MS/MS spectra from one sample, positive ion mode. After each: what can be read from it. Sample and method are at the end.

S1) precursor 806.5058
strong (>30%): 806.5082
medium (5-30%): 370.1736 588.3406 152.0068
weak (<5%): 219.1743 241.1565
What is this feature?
[M+Na]+ of C48H69N3O6; a weak lead is CC(C)Cc1cc(Cn2c(=O)n(Cc3cc(CC(C)C)c(O)c(C(C)(C)C)c3)c(=O)n(Cc3cc(CC(C)C)c(O)c(C(C)(C)C)c3)c2=O)cc(C(C)(C)C)c1O or something close to it. tR 863 s.
Assigned peaks: 806.5082 = precursor | 588.3406 = C33H47N3NaO5+ | 370.1736 = C18H25N3NaO4+ | 241.1565 = C15H22NaO+ | 219.1743 = C15H23O+ | 152.0068 = C3H3N3NaO3+
Chance of each structure for C48H69N3O6 [M+Na]+: Irganox 3114, CC(C)(C)c1cc(Cn2c(=O)n(Cc3cc(C(C)(C)C)c(O)c(C(C)(C)C)c3)c(=O)n(Cc3cc(C(C)(C)C)c(O)c(C(C)(C)C)c3)c2=O)cc(C(C)(C)C)c1O (0.30) | CC(C)Cc1cc(Cn2c(=O)n(Cc3cc(CC(C)C)c(O)c(C(C)(C)C)c3)c(=O)n(Cc3cc(CC(C)C)c(O)c(C(C)(C)C)c3)c2=O)cc(C(C)(C)C)c1O (0.03) | other (0.67)

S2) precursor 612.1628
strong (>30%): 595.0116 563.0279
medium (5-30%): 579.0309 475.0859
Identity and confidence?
Reads as siloxane background ion. This scan alone may not settle the call. tR 854 s.

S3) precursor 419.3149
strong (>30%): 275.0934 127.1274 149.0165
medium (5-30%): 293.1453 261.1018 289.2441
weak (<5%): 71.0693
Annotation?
Best ion formula, uncertain: C26H43O4+. This scan alone may not settle the call. Much of the strong signal is not assigned to this ion. tR 851 s.

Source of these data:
Acquired on: LTQ Velos ETD
Method: lipidomics LC-MS/MS positive mode
Run type: pooled QC
Data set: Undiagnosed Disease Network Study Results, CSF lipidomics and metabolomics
